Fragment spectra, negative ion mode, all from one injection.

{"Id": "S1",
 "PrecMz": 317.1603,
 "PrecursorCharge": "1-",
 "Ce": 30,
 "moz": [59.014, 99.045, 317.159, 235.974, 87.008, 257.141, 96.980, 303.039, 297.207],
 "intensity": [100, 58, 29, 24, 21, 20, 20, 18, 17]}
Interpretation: Ion formula C15H25O7-; adduct and structure open. This scan alone may not settle the call. RT = 17.6 min.
Assigned peaks: m/z 59.014 C2H3O2- | m/z 87.008 C3H3O3- | m/z 99.045 C5H7O2- | m/z 317.159 C15H25O7- (precursor)

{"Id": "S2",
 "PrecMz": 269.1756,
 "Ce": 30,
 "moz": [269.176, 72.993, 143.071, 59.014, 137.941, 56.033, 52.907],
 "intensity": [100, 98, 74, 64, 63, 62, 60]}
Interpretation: Ion formula C15H25O4-; adduct and structure open. This scan alone may not settle the call. The spectrum may be mixed. RT = 17.6 min.
Assigned peaks: m/z 59.014 C2H3O2- | m/z 72.993 C2HO3- | m/z 143.071 C7H11O3- | m/z 269.176 C15H25O4- (precursor)

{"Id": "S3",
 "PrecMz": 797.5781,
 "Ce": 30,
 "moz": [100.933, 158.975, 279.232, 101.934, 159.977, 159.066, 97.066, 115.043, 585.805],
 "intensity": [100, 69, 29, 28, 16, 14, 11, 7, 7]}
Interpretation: Formula: undetermined. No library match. RT = 17.6 min

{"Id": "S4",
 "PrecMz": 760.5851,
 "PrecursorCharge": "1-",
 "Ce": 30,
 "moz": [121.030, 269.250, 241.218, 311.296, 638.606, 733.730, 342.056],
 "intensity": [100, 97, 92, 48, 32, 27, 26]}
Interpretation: Ion C42H83NO8P-, likely [M-H]- of C42H84NO8P; structure open. Class: Glycerophospholipids. RT = 17.6 min.
Assigned peaks: m/z 121.030 C7H5O2- | m/z 241.218 C15H29O2- | m/z 311.296 C20H39O2-
Candidates for C42H84NO8P [M-H]-, with the chance of each: CCCCCCCCCCCCCCCCCCCC(=O)OC(COC(=O)CCCCCCCCCCCCCC)COP(=O)(O)OCCN(C)C (16%) | CCCCCCCCCCCCCCCCCCCC(=O)OCC(COP(=O)(O)OCCN(C)C)OC(=O)CCCCCCCCCCCCCC (15%) | none of these (69%)

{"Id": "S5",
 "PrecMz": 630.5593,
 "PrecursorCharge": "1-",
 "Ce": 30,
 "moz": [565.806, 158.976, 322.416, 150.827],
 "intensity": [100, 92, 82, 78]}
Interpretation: Ion formula C38H77ClNO3-; adduct and structure open. This ion alone may not settle the call. Much of the strong signal is not assigned to this ion. RT = 17.7 min

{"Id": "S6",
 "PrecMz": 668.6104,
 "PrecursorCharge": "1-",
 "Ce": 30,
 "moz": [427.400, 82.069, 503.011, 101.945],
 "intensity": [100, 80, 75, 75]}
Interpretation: Tentative composition C41H80NO5-. The selected precursor is its M+2 isotope peak. RT = 17.6 min

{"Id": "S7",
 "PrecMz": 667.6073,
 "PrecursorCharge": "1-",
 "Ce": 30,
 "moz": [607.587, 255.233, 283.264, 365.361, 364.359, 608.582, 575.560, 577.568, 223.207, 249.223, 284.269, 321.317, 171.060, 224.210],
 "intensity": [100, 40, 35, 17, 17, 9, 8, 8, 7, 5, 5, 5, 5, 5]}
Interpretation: Ion formula C41H80NO5-; adduct and structure open. The selected precursor is its M+1 isotope peak. RT = 17.6 min

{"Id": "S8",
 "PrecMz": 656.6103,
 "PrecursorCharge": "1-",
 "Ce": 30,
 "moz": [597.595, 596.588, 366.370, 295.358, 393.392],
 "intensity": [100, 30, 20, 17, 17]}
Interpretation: Tentative composition C40H80NO5-. The selected precursor is its M+2 isotope peak. RT = 17.6 min

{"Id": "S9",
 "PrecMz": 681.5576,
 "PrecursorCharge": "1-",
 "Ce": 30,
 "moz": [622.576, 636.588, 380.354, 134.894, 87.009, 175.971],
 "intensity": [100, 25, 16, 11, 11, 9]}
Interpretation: Reads as inorganic or metal-containing ion. RT = 17.6 min

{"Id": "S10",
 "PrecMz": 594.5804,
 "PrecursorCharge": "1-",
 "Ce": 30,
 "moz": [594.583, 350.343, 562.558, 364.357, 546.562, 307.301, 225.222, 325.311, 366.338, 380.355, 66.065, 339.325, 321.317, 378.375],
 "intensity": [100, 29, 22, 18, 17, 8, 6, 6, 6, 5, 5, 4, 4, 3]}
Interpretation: Ion C38H76NO3-, likely [M-H]- of C38H77NO3; structure open. Class: Sphingolipids. RT = 17.7 min.
Assigned peaks: m/z 225.222 C15H29O- | m/z 307.301 C21H39O- | m/z 325.311 C21H41O2- | m/z 350.343 C23H44NO- | m/z 366.338 C23H44NO2- | m/z 546.562 C37H72NO- | m/z 562.558 C37H72NO2- | m/z 594.583 C38H76NO3- (precursor)

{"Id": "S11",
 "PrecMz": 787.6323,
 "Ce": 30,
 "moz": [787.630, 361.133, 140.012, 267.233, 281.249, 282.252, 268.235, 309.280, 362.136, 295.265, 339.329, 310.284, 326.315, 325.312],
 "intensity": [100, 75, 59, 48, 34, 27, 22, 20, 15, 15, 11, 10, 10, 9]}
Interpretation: Tentative composition C44H88N2O7P-. The spectrum may be mixed. RT = 17.6 min.
Assigned peaks: m/z 140.012 C2H7NO4P- | m/z 267.233 C17H31O2- | m/z 281.249 C18H33O2- | m/z 295.265 C19H35O2- | m/z 309.280 C20H37O2- | m/z 325.312 C21H41O2- | m/z 787.630 C44H88N2O7P- (precursor)

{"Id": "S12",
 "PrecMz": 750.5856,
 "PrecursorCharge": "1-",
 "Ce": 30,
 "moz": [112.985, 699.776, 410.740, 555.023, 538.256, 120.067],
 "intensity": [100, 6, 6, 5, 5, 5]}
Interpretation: Tentative composition C42H81NNaO8-. This ion alone may not settle the call. RT = 17.6 min.
Assigned peaks: m/z 112.985 C2H2NaO4- | m/z 120.067 C4H10NO3-

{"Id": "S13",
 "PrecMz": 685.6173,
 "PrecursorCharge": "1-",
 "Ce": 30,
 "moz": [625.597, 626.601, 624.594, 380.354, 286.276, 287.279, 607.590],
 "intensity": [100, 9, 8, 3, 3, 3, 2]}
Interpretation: Tentative composition C41H82NO6-. The selected precursor is its M+1 isotope peak. RT = 17.7 min

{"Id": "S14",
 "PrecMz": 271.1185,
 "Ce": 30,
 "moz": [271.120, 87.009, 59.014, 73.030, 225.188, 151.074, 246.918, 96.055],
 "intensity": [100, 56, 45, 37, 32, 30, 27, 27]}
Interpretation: Ion formula C13H19O6-; adduct and structure open. This scan alone may not settle the call. RT = 17.6 min.
Assigned peaks: m/z 59.014 C2H3O2- | m/z 73.030 C3H5O2- | m/z 87.009 C3H3O3- | m/z 271.120 C13H19O6- (precursor)

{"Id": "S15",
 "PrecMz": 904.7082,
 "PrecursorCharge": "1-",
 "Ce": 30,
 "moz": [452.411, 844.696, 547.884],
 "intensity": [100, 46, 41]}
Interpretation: Likely the lipid HexCer 42:0;O4 (C48H95NO10, [M+CH3COO]-). RT = 17.6 min.
Assigned peaks: m/z 452.411 C28H54NO3-

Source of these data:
Sample origin: Caenorhabditis elegans
MS platform: Thermo Orbitrap ID-X Tribrid
Method: negative mode lipidomics, C18
Material: whole worms (day 1 adults)
Medium: NGM plates with OP50, 51 mM NaCl
Genotype: wild type
Time: day 1 adult
This injection: sample source: C.Elegans tissue
Title: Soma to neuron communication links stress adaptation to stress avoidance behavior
